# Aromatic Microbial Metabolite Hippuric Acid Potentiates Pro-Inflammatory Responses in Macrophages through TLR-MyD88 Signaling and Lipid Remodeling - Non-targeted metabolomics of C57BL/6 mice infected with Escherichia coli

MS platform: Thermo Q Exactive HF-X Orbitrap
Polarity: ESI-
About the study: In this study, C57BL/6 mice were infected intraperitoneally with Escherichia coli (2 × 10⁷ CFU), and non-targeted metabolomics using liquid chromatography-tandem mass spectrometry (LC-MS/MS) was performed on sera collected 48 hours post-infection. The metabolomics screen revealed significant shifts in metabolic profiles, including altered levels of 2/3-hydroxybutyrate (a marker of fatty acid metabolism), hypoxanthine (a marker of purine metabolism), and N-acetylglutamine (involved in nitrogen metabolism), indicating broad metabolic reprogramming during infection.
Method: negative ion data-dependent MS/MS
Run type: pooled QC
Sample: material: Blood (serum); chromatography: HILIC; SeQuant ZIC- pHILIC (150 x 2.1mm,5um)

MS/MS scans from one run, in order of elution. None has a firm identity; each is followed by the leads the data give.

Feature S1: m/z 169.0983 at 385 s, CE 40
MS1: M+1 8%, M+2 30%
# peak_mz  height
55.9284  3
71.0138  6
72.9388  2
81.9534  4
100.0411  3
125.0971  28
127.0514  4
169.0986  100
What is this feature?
Composition C8H13N2O2-; not identified further.

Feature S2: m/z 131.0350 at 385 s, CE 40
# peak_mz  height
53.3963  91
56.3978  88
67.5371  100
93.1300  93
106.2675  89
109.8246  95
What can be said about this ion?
Composition C5H7O4-; not identified further. This ion alone may not settle the call. The spectrum may be mixed.

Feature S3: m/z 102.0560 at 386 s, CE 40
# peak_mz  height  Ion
73.0295  50  C3H5O2- loss of CH3N
82.9503  11
102.0562  100  precursor
What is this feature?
C4H8NO2-; most likely C4H9NO2 as [M-H]-. No structure assigned. A better scan would help confirm this. (p = 0.88).
Structure candidates for C4H9NO2 [M-H]-, most likely first: 3-aminoisobutanoic acid, CC(CN)C(=O)O (13%); something else (87%)

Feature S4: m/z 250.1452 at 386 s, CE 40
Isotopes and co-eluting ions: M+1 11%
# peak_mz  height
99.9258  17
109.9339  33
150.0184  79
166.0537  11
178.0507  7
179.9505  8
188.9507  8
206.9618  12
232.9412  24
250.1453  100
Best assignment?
Ion formula probably C14H20NO3-. This spectrum alone may not be enough to confirm it.

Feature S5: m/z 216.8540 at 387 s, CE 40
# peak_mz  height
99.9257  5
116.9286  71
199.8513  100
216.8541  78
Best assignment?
Likely inorganic or metal-containing ion. (p = 0.80)

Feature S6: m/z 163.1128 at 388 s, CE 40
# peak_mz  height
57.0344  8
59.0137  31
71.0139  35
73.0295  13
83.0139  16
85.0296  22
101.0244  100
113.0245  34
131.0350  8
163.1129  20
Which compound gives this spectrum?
Composition C11H15O-; not identified further. A better scan would help confirm this. Some main peaks are unassigned, so the spectrum may be mixed. The spectrum may be mixed.

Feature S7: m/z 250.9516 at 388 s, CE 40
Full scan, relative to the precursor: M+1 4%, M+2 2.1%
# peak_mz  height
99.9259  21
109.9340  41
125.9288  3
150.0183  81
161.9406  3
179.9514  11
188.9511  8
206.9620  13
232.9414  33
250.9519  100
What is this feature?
Likely inorganic or metal-containing ion. (p = 0.80)

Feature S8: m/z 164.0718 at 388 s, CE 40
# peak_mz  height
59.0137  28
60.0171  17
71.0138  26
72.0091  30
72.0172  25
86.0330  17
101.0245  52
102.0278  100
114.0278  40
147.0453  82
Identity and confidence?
Losses from the precursor: NH3 to 147.0453. No confident formula. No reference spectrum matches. The spectrum may be mixed.

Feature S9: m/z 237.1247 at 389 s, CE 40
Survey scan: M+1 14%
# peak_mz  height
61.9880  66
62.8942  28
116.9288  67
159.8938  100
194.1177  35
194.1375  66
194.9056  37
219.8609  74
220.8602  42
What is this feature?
Composition C12H17N2O3-; not identified further. Some main peaks are unassigned, so the spectrum may be mixed.

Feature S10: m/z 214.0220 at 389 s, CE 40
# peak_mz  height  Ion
59.0137  3
61.9883  100
95.1278  4
108.0203  9  C4H2N3O- loss of CH2N2O4
114.9344  5
134.0060  4
151.0262  74
177.9034  4
182.8080  4
197.8571  14
Identity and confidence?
Ion formula probably C5H4N5O5-. (p = 0.78)

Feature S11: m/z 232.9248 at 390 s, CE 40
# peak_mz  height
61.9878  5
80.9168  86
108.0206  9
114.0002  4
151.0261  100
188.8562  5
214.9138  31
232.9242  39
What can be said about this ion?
Losses from the precursor: H2O to 214.9138. No confident formula. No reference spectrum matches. The spectrum may be mixed.

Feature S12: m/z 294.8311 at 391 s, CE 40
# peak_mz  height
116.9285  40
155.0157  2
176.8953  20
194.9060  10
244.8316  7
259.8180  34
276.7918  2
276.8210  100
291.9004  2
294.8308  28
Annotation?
Likely inorganic or metal-containing ion. (p = 0.80)

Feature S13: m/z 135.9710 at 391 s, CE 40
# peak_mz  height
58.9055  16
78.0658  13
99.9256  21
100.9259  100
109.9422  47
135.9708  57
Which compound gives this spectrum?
Likely inorganic or metal-containing ion. (p = 0.65) The spectrum may be mixed.

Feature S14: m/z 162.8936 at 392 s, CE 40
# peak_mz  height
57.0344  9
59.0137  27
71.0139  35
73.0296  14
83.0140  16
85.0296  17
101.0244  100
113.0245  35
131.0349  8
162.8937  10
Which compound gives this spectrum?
No confident formula. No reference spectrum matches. The spectrum may be mixed.

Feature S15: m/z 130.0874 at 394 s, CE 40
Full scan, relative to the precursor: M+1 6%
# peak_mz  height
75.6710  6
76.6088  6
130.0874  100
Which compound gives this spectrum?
Composition C6H12NO2-; not identified further. May be an in-source fragment.
